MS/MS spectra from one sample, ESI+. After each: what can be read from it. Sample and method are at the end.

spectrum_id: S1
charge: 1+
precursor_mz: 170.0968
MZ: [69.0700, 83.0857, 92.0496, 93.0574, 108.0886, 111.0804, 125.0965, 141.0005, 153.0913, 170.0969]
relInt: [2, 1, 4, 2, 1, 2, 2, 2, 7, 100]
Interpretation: Ion formula probably C12H12N+. Observed at 1.0 min. Energy setting: 30.

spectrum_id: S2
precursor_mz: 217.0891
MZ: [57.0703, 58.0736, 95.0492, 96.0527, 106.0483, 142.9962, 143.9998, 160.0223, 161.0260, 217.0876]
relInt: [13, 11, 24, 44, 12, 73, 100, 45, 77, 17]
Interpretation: Probably not a sample metabolite as such: magnesium adduct ion, MgC4H16N3O4Na+. Observed at 1.0 min. Energy setting: 30.

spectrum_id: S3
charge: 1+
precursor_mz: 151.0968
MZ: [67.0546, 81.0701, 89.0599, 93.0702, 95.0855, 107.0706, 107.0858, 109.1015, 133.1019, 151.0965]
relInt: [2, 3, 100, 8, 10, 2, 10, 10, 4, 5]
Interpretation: [M+H]+ of C6H14O4, probably Triethylene glycol, OCCOCCOCCO. Class: Organooxygen compounds. Observed at 1.0 min. Energy setting: 30.
Candidates for C6H14O4 [M+H]+, with the chance of each: Triethylene glycol, OCCOCCOCCO, p=0.78; not listed, p=0.22
Annotated peaks: 151.0965: C6H15O4+ (precursor); 89.0599: C4H9O2+

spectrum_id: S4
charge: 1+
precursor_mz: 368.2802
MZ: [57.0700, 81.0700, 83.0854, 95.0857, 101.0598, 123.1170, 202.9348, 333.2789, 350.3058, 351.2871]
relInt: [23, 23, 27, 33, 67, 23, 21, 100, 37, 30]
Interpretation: Ion formula C21H38NO4+; adduct and structure open. This scan alone may not settle the call. Observed at 1.1 min. Energy setting: 30.
Annotated peaks: 123.1170: C9H15+; 101.0598: C5H9O2+; 95.0857: C7H11+; 83.0854: C6H11+; 81.0700: C6H9+; 57.0700: C4H9+

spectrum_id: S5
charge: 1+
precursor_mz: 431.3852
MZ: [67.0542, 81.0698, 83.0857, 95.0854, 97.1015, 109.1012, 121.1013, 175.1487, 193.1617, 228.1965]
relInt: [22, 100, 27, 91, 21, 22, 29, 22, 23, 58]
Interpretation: Ion formula probably C24H51N2O4+. This scan alone may not settle the call. Observed at 1.1 min. Energy setting: 30.
Annotated peaks: 228.1965: C13H26NO2+; 175.1487: C13H19+; 121.1013: C9H13+; 109.1012: C8H13+; 97.1015: C7H13+; 95.0854: C7H11+; 83.0857: C6H11+; 81.0698: C6H9+; 67.0542: C5H7+

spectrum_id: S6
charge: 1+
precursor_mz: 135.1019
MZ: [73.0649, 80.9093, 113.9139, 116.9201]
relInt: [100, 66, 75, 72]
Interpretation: C6H15O3+; most likely C6H14O3 as [M+H]+. No structure assigned. Much of the strong signal is not assigned to this ion. Observed at 1.1 min. Energy setting: 30.

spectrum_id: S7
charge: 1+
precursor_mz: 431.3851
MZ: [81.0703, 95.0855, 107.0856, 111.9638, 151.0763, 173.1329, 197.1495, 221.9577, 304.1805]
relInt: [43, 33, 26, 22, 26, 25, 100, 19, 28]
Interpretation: Ion formula probably C24H51N2O4+. This scan alone may not settle the call. Much of the strong signal is not assigned to this ion. Observed at 1.2 min. Energy setting: 30.

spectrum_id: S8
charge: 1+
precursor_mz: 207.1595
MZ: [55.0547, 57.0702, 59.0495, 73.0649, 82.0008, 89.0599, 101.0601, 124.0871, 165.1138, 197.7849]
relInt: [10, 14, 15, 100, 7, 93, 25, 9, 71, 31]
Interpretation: Tentatively Triethylene glycol monobutyl ether, CCCCOCCOCCOCCO (C10H22O4, [M+H]+). Class: Organooxygen compounds. Observed at 1.2 min. Energy setting: 30.
Candidates for C10H22O4 [M+H]+, with the chance of each: Triethylene glycol monobutyl ether, CCCCOCCOCCOCCO, p=0.69; not listed, p=0.31
Annotated peaks: 101.0601: C5H9O2+; 89.0599: C4H9O2+; 73.0649: C4H9O+; 59.0495: C3H7O+; 57.0702: C4H9+; 55.0547: C4H7+

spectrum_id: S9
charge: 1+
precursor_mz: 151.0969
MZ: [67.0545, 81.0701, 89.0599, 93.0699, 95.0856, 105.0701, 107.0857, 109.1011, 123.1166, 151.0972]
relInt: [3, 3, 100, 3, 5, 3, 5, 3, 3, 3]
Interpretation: [M+H]+ of C6H14O4, probably Triethylene glycol, OCCOCCOCCO. Class: Organooxygen compounds. Observed at 1.2 min. Energy setting: 30.
Candidates for C6H14O4 [M+H]+, with the chance of each: Triethylene glycol, OCCOCCOCCO, p=0.77; not listed, p=0.23
Annotated peaks: 151.0972: C6H15O4+ (precursor); 89.0599: C4H9O2+

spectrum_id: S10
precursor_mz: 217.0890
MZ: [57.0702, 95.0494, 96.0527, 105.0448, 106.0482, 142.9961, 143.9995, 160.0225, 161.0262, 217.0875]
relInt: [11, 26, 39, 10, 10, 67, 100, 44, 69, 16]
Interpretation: Probably not a sample metabolite as such: magnesium adduct ion, MgC4H16N3O4Na+. Observed at 1.2 min. Energy setting: 30.

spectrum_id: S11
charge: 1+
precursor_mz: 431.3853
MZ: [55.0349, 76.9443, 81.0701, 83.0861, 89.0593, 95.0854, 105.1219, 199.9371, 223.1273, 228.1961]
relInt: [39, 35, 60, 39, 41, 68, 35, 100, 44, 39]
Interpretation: Ion formula probably C24H51N2O4+. This scan alone may not settle the call. Much of the strong signal is not assigned to this ion. Observed at 1.2 min. Energy setting: 30.

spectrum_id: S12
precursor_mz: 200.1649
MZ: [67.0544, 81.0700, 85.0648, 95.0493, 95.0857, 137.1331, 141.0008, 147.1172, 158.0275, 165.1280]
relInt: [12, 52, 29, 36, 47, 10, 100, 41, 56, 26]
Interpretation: Ion formula C11H22NO2+; adduct and structure open. Observed at 1.2 min. Energy setting: 30.
Annotated peaks: 165.1280: C11H17O+; 147.1172: C11H15+; 137.1331: C10H17+; 95.0857: C7H11+; 95.0493: C6H7O+; 85.0648: C5H9O+; 81.0700: C6H9+; 67.0544: C5H7+

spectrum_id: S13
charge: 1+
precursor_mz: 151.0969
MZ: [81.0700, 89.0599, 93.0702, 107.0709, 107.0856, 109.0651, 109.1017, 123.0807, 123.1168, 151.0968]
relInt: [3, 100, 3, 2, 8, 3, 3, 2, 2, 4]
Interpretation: [M+H]+ of C6H14O4, probably Triethylene glycol, OCCOCCOCCO. Class: Organooxygen compounds. Observed at 1.2 min. Energy setting: 30.
Candidates for C6H14O4 [M+H]+, with the chance of each: Triethylene glycol, OCCOCCOCCO, p=0.76; not listed, p=0.24
Annotated peaks: 151.0968: C6H15O4+ (precursor); 89.0599: C4H9O2+

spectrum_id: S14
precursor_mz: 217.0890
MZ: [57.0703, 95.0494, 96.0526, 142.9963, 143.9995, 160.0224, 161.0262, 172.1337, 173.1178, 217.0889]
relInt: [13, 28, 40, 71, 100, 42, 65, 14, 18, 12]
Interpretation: Probably not a sample metabolite as such: magnesium adduct ion, MgC4H16N3O4Na+. The spectrum may be mixed. Observed at 1.2 min. Energy setting: 30.

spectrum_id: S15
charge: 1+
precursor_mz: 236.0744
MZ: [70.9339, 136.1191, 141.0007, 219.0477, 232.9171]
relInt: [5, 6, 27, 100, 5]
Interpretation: Ion formula probably C12H14NO2S+. Observed at 1.3 min. Energy setting: 30.
Annotated peaks: 219.0477: C12H11O2S+; 141.0007: C6H5O2S+

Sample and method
Source: Homo sapiens
Acquired on: Thermo Q Exactive Plus Orbitrap
Time: time point 18
Material: jejunum lumen supernatant
Method: HILIC, positive mode
Sample metadata: factor: Time point 18
Dataset: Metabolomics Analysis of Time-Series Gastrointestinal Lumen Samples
